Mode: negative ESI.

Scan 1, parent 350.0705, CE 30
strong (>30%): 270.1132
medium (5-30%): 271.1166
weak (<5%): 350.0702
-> Ion formula probably C16H16NO6S-. Confidence 0.50.
Fragment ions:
  m/z 350.0702 C16H16NO6S- precursor
  m/z 270.1132 C16H16NO3- loss of SO3

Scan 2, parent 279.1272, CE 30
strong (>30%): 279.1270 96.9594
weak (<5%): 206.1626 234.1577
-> Ion C12H23O5S-, likely [M-H]- of C12H24O5S; structure open. Confidence 0.71.
Fragment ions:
  m/z 279.1270 C12H23O5S- precursor
  m/z 96.9594 HO4S-

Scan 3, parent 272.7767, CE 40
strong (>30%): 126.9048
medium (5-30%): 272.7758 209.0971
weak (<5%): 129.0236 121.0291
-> Reads as inorganic or metal-containing ion. Confidence 0.80.

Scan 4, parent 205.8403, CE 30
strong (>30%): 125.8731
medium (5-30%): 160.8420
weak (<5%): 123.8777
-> Reads as inorganic or metal-containing ion. A better scan would help confirm this. Confidence 0.76.

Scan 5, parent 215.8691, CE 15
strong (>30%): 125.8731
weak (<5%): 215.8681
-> Reads as inorganic or metal-containing ion. Confidence 0.80.

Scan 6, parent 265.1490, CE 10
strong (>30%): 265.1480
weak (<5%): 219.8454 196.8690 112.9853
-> Ion formula C12H25O4S-; adduct and structure open. A better scan would help confirm this.

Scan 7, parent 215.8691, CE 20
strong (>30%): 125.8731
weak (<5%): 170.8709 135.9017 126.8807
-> Reads as inorganic or metal-containing ion. Confidence 0.80.

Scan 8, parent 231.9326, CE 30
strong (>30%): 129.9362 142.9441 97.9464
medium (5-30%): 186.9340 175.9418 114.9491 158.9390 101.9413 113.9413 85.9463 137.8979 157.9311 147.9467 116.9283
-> Reads as inorganic or metal-containing ion. Confidence 0.80.

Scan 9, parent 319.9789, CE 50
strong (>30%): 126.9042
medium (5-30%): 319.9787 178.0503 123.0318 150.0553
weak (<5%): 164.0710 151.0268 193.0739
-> Reads as inorganic or metal-containing ion. Confidence 0.80.

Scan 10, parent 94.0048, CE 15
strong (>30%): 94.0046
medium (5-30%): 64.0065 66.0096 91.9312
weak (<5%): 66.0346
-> Ion formula C3N3O-; adduct and structure open.

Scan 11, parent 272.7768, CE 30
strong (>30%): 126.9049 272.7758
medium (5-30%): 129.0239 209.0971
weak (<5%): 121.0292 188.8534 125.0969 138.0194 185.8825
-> Reads as inorganic or metal-containing ion. Confidence 0.80.

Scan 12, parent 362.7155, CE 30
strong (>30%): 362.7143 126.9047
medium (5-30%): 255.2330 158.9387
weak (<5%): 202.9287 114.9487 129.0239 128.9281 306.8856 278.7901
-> Reads as inorganic or metal-containing ion. Confidence 0.80.

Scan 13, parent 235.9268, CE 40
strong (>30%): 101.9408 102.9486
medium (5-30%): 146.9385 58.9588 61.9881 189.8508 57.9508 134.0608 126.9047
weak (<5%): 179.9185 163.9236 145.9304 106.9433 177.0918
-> Reads as inorganic or metal-containing ion. Confidence 0.80.

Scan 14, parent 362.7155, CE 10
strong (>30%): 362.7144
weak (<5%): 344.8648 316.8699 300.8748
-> Reads as inorganic or metal-containing ion. Confidence 0.80.

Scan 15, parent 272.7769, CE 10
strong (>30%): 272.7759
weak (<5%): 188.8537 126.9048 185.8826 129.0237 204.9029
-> Reads as inorganic or metal-containing ion. A better scan would help confirm this. Confidence 0.77.

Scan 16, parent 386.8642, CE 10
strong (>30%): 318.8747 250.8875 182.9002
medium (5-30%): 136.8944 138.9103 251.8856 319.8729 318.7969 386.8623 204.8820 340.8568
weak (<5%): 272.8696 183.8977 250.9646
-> Reads as inorganic or metal-containing ion. Confidence 0.80.

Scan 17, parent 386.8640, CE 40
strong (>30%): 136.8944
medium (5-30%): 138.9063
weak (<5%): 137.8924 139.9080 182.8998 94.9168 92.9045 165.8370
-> Reads as inorganic or metal-containing ion. Confidence 0.80.

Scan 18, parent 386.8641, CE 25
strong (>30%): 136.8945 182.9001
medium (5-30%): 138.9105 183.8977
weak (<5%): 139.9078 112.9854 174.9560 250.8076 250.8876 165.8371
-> Reads as inorganic or metal-containing ion. Confidence 0.80.

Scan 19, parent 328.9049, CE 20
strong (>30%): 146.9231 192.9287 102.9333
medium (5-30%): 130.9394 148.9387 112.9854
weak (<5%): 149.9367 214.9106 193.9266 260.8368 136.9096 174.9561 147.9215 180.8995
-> Reads as inorganic or metal-containing ion. Confidence 0.80.

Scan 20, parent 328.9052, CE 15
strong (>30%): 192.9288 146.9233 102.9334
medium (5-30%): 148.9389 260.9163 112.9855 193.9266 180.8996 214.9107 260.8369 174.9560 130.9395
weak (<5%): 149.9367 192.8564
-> Reads as inorganic or metal-containing ion. Confidence 0.80.

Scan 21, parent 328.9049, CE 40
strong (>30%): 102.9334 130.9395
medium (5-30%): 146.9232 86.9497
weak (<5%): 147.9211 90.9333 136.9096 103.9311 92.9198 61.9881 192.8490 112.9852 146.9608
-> Reads as inorganic or metal-containing ion. Confidence 0.80.

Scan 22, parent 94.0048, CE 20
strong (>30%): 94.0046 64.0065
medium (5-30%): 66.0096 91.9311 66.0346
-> Ion C3N3O-, likely [M-H]- of C3HN3O; structure open.

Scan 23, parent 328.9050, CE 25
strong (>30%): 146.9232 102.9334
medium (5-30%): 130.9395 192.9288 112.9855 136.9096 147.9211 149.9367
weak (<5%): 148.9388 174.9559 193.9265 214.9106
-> Reads as inorganic or metal-containing ion. Confidence 0.80.

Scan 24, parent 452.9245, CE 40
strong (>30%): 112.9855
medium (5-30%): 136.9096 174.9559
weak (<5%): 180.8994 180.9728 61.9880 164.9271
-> Likely salt cluster ion: C7H7O14Na6-. Confidence 0.96.

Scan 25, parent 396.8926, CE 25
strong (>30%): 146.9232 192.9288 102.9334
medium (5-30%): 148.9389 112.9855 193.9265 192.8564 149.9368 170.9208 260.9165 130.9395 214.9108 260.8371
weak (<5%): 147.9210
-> Reads as inorganic or metal-containing ion. A better scan would help confirm this. Confidence 0.78.

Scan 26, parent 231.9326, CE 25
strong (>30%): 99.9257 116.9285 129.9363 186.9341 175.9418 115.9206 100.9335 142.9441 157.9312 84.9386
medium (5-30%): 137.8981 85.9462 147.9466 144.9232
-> Reads as inorganic or metal-containing ion. Confidence 0.80.

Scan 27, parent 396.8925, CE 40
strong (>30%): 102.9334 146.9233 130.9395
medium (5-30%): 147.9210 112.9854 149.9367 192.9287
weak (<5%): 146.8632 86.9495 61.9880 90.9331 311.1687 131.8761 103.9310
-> Reads as inorganic or metal-containing ion. Confidence 0.80.

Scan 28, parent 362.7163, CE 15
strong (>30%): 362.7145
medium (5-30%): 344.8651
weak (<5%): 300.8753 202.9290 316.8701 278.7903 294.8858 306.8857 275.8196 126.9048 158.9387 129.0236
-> Reads as inorganic or metal-containing ion. Confidence 0.80.

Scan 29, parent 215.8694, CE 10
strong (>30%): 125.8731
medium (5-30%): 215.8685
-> Reads as inorganic or metal-containing ion. A better scan would help confirm this. Confidence 0.78.

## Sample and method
Species named by the depositors: Homo sapiens
Title: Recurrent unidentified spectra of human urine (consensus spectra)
